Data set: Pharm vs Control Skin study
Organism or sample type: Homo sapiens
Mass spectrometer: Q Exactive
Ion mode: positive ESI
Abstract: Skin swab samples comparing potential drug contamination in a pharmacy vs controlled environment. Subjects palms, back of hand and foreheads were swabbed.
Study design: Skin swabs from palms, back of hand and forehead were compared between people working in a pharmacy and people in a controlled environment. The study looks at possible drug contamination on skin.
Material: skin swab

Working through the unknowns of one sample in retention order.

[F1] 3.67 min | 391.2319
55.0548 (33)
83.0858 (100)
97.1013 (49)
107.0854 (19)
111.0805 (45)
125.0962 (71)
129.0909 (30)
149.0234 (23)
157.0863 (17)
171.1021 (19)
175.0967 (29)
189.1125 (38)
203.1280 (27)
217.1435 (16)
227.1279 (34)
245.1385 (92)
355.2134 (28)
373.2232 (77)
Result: Best ion formula, uncertain: C19H35O8+.
Annotated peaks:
- m/z 373.2232 C19H33O7+ loss of H2O
- m/z 245.1385 C12H21O5+
- m/z 227.1279 C12H19O4+
- m/z 217.1435 C11H21O4+
- m/z 203.1280 C10H19O4+
- m/z 189.1125 C9H17O4+
- m/z 175.0967 C8H15O4+
- m/z 171.1021 C9H15O3+
- m/z 157.0863 C8H13O3+
- m/z 149.0234 C8H5O3+
- m/z 129.0909 C7H13O2+
- m/z 125.0962 C8H13O+
- m/z 111.0805 C7H11O+
- m/z 107.0854 C8H11+
- m/z 97.1013 C7H13+
- m/z 83.0858 C6H11+
- m/z 55.0548 C4H7+

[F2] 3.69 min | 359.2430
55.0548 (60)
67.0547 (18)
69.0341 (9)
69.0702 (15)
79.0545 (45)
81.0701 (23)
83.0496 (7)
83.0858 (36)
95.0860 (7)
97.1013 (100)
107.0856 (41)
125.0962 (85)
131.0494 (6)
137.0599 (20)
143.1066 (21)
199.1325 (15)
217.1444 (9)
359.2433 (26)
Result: Best ion formula, uncertain: C19H35O6+. Another ion of the same compound would help confirm this.
Annotated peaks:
- m/z 359.2433 C19H35O6+ precursor
- m/z 217.1444 C11H21O4+
- m/z 199.1325 C11H19O3+
- m/z 143.1066 C8H15O2+
- m/z 137.0599 C8H9O2+
- m/z 131.0494 C9H7O+
- m/z 125.0962 C8H13O+
- m/z 107.0856 C8H11+
- m/z 97.1013 C7H13+
- m/z 95.0860 C7H11+
- m/z 83.0858 C6H11+
- m/z 83.0496 C5H7O+
- m/z 81.0701 C6H9+
- m/z 79.0545 C6H7+
- m/z 69.0702 C5H9+
- m/z 69.0341 C4H5O+
- m/z 67.0547 C5H7+
- m/z 55.0548 C4H7+

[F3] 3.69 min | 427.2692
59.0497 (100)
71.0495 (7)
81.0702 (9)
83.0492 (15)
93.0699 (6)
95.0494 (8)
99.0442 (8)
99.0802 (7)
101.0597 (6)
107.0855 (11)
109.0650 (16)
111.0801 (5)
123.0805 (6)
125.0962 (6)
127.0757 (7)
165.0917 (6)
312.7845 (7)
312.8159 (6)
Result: Formula candidates: C23H39O7+ (score 0.84, explains 92%). If C23H39O7+: assigned ions: 165.0917 C10H13O2+, 127.0757 C7H11O2+, 125.0962 C8H13O+, 123.0805 C8H11O+, 111.0801 C7H11O+, 109.0650 C7H9O+, 107.0855 C8H11+, 101.0597 C5H9O2+, 99.0802 C6H11O+, 99.0442 C5H7O2+, 95.0494 C6H7O+, 93.0699 C7H9+, 83.0492 C5H7O+, 81.0702 C6H9+, 71.0495 C4H7O+, 59.0497 C3H7O+. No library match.

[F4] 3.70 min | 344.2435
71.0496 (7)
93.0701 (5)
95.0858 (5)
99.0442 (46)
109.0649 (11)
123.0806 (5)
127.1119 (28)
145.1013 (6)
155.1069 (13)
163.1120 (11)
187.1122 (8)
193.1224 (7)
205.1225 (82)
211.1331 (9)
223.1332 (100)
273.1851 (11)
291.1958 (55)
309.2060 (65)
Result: C18H34NO5+; most likely C18H30O5 as [M+NH4]+. No structure assigned.
Annotated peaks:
- m/z 309.2060 C18H29O4+ loss of H2O + NH3
- m/z 291.1958 C18H27O3+ loss of 2 H2O + NH3
- m/z 273.1851 C18H25O2+ loss of H9NO3
- m/z 211.1331 C12H19O3+
- m/z 187.1122 C13H15O+
- m/z 163.1120 C11H15O+
- m/z 155.1069 C9H15O2+
- m/z 145.1013 C11H13+
- m/z 127.1119 C8H15O+
- m/z 123.0806 C8H11O+
- m/z 109.0649 C7H9O+
- m/z 99.0442 C5H7O2+
- m/z 95.0858 C7H11+
- m/z 93.0701 C7H9+
- m/z 71.0496 C4H7O+

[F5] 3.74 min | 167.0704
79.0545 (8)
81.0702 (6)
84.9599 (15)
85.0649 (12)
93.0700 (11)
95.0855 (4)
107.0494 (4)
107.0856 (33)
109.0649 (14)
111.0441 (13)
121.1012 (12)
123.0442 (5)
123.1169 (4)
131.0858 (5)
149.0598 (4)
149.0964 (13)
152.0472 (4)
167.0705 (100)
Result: C9H11O3+; most likely C9H10O3 as [M+H]+. No structure assigned.
Annotated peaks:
- m/z 167.0705 C9H11O3+ precursor
- m/z 152.0472 C8H8O3+•
- m/z 149.0598 C9H9O2+ loss of H2O
- m/z 123.0442 C7H7O2+ loss of C2H4O
- m/z 111.0441 C6H7O2+ loss of C3H4O
- m/z 109.0649 C7H9O+ loss of C2H2O2
- m/z 107.0494 C7H7O+ loss of C2H4O2
- m/z 95.0855 C7H11+ loss of C2O3
- m/z 93.0700 C7H9+ loss of C2H2O3
- m/z 85.0649 C5H9O+ loss of C4H2O2
- m/z 81.0702 C6H9+ loss of C3H2O3
- m/z 79.0545 C6H7+ loss of C3H4O3

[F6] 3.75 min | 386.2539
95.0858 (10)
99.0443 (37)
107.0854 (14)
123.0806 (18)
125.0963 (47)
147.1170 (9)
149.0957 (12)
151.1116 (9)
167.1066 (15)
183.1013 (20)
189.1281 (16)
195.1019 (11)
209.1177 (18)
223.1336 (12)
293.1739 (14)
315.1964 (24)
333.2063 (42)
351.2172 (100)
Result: Best ion formula, uncertain: C20H36NO6+.
Annotated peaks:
- m/z 351.2172 C20H31O5+ loss of H2O + NH3
- m/z 333.2063 C20H29O4+ loss of 2 H2O + NH3
- m/z 315.1964 C20H27O3+ loss of H9NO3
- m/z 223.1336 C13H19O3+
- m/z 209.1177 C12H17O3+
- m/z 195.1019 C11H15O3+
- m/z 189.1281 C13H17O+
- m/z 183.1013 C10H15O3+
- m/z 167.1066 C10H15O2+
- m/z 151.1116 C10H15O+
- m/z 149.0957 C10H13O+
- m/z 147.1170 C11H15+
- m/z 125.0963 C8H13O+
- m/z 123.0806 C8H11O+
- m/z 107.0854 C8H11+
- m/z 99.0443 C5H7O2+
- m/z 95.0858 C7H11+

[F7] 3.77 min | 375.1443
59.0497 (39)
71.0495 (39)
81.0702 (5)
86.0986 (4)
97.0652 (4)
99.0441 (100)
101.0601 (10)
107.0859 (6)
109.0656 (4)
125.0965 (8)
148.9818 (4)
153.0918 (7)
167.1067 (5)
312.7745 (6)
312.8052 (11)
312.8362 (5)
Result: Best ion formula, uncertain: C20H23O7+.
Annotated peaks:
- m/z 167.1067 C10H15O2+
- m/z 153.0918 C9H13O2+
- m/z 125.0965 C8H13O+
- m/z 109.0656 C7H9O+
- m/z 107.0859 C8H11+
- m/z 101.0601 C5H9O2+
- m/z 99.0441 C5H7O2+
- m/z 97.0652 C6H9O+
- m/z 81.0702 C6H9+
- m/z 71.0495 C4H7O+
- m/z 59.0497 C3H7O+

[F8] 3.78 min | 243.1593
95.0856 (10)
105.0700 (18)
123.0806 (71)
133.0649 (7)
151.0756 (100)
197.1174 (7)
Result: C13H23O4+; most likely C13H22O4 as [M+H]+. No structure assigned. Much of the strong signal is not assigned to this ion.

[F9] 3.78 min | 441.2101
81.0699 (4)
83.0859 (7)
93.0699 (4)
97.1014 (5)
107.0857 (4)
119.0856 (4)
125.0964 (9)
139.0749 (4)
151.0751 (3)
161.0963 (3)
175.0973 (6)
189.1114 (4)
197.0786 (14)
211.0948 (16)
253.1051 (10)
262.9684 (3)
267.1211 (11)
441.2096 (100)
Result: Best ion formula, uncertain: C20H34NaO9+.
Annotated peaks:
- m/z 441.2096 C20H34NaO9+ precursor
- m/z 267.1211 C12H20NaO5+
- m/z 253.1051 C11H18NaO5+
- m/z 211.0948 C9H16NaO4+
- m/z 197.0786 C8H14NaO4+
- m/z 189.1114 C9H17O4+
- m/z 175.0973 C8H15O4+
- m/z 161.0963 C11H13O+
- m/z 151.0751 C9H11O2+
- m/z 139.0749 C8H11O2+
- m/z 125.0964 C8H13O+
- m/z 119.0856 C9H11+
- m/z 107.0857 C8H11+
- m/z 97.1014 C7H13+
- m/z 93.0699 C7H9+
- m/z 83.0859 C6H11+
- m/z 81.0699 C6H9+

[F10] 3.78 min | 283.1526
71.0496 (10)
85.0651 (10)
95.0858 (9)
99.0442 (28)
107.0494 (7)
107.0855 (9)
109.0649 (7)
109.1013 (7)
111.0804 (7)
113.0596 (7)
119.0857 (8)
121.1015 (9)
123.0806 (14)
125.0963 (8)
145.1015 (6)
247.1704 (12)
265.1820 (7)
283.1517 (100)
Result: C13H24NaO5+; most likely C13H24O5 as [M+Na]+. No structure assigned. Another ion of the same compound would help confirm this.
Annotated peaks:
- m/z 283.1517 C13H24NaO5+ precursor
- m/z 145.1015 C11H13+
- m/z 125.0963 C8H13O+
- m/z 123.0806 C8H11O+
- m/z 121.1015 C9H13+
- m/z 119.0857 C9H11+
- m/z 113.0596 C6H9O2+
- m/z 111.0804 C7H11O+
- m/z 109.1013 C8H13+
- m/z 109.0649 C7H9O+
- m/z 107.0855 C8H11+
- m/z 107.0494 C7H7O+
- m/z 99.0442 C5H7O2+
- m/z 95.0858 C7H11+
- m/z 85.0651 C5H9O+
- m/z 71.0496 C4H7O+

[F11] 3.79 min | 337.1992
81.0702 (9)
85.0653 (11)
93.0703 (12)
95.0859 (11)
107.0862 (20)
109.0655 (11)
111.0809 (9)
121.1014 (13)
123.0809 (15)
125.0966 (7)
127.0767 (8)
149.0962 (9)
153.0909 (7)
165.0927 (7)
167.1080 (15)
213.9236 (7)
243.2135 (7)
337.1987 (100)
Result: Best ion formula, uncertain: C17H30NaO5+. Another ion of the same compound would help confirm this.
Annotated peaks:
- m/z 337.1987 C17H30NaO5+ precursor
- m/z 153.0909 C9H13O2+
- m/z 149.0962 C10H13O+
- m/z 125.0966 C8H13O+
- m/z 123.0809 C8H11O+
- m/z 121.1014 C9H13+
- m/z 111.0809 C7H11O+
- m/z 109.0655 C7H9O+
- m/z 107.0862 C8H11+
- m/z 95.0859 C7H11+
- m/z 93.0703 C7H9+
- m/z 85.0653 C5H9O+
- m/z 81.0702 C6H9+

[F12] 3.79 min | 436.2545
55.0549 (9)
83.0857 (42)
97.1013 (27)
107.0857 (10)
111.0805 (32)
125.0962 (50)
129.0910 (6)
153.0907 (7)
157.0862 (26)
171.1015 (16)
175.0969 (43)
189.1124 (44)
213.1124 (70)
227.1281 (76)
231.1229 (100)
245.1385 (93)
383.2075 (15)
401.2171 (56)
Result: Best ion formula, uncertain: C20H38NO9+.
Annotated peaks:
- m/z 401.2171 C20H33O8+ loss of H2O + NH3
- m/z 383.2075 C20H31O7+ loss of 2 H2O + NH3
- m/z 245.1385 C12H21O5+
- m/z 231.1229 C11H19O5+
- m/z 227.1281 C12H19O4+
- m/z 213.1124 C11H17O4+
- m/z 189.1124 C9H17O4+
- m/z 175.0969 C8H15O4+
- m/z 171.1015 C9H15O3+
- m/z 157.0862 C8H13O3+
- m/z 153.0907 C9H13O2+
- m/z 129.0910 C7H13O2+
- m/z 125.0962 C8H13O+
- m/z 111.0805 C7H11O+
- m/z 107.0857 C8H11+
- m/z 97.1013 C7H13+
- m/z 83.0857 C6H11+
- m/z 55.0549 C4H7+

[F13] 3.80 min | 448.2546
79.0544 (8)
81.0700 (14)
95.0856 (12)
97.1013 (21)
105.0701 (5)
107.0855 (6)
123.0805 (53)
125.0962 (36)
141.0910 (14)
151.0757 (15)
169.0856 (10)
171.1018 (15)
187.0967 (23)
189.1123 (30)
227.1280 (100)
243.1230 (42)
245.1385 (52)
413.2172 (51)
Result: Best ion formula, uncertain: C21H38NO9+.
Annotated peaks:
- m/z 413.2172 C21H33O8+ loss of H2O + NH3
- m/z 245.1385 C12H21O5+
- m/z 243.1230 C12H19O5+
- m/z 227.1280 C12H19O4+
- m/z 189.1123 C9H17O4+
- m/z 187.0967 C9H15O4+
- m/z 171.1018 C9H15O3+
- m/z 169.0856 C9H13O3+
- m/z 151.0757 C9H11O2+
- m/z 141.0910 C8H13O2+
- m/z 125.0962 C8H13O+
- m/z 123.0805 C8H11O+
- m/z 107.0855 C8H11+
- m/z 105.0701 C8H9+
- m/z 97.1013 C7H13+
- m/z 95.0856 C7H11+
- m/z 81.0700 C6H9+
- m/z 79.0544 C6H7+

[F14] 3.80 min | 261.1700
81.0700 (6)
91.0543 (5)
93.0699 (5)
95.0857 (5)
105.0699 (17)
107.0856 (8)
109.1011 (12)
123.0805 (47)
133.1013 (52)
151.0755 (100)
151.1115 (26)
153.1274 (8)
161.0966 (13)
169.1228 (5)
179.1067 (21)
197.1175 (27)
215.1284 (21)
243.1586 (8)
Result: C13H25O5+; most likely C13H24O5 as [M+H]+. No structure assigned.
Annotated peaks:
- m/z 243.1586 C13H23O4+ loss of H2O
- m/z 215.1284 C11H19O4+ loss of C2H6O
- m/z 197.1175 C11H17O3+ loss of C2H8O2
- m/z 179.1067 C11H15O2+ loss of C2H10O3
- m/z 169.1228 C10H17O2+ loss of C3H8O3
- m/z 161.0966 C11H13O+
- m/z 153.1274 C10H17O+
- m/z 151.1115 C10H15O+
- m/z 133.1013 C10H13+
- m/z 123.0805 C8H11O+
- m/z 109.1011 C8H13+
- m/z 107.0856 C8H11+
- m/z 105.0699 C8H9+
- m/z 95.0857 C7H11+
- m/z 93.0699 C7H9+
- m/z 91.0543 C7H7+
- m/z 81.0700 C6H9+

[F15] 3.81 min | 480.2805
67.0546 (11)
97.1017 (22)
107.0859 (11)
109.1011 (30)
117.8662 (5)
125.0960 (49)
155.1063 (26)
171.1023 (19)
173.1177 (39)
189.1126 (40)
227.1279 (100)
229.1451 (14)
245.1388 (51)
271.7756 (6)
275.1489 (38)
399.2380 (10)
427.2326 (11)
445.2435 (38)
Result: Best ion formula, uncertain: C22H42NO10+.
Annotated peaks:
- m/z 445.2435 C22H37O9+ loss of H2O + NH3
- m/z 427.2326 C22H35O8+ loss of 2 H2O + NH3
- m/z 399.2380 C21H35O7+ loss of CH7NO3
- m/z 275.1489 C13H23O6+
- m/z 245.1388 C12H21O5+
- m/z 227.1279 C12H19O4+
- m/z 189.1126 C9H17O4+
- m/z 173.1177 C9H17O3+
- m/z 171.1023 C9H15O3+
- m/z 155.1063 C9H15O2+
- m/z 125.0960 C8H13O+
- m/z 109.1011 C8H13+
- m/z 107.0859 C8H11+
- m/z 97.1017 C7H13+
- m/z 67.0546 C5H7+
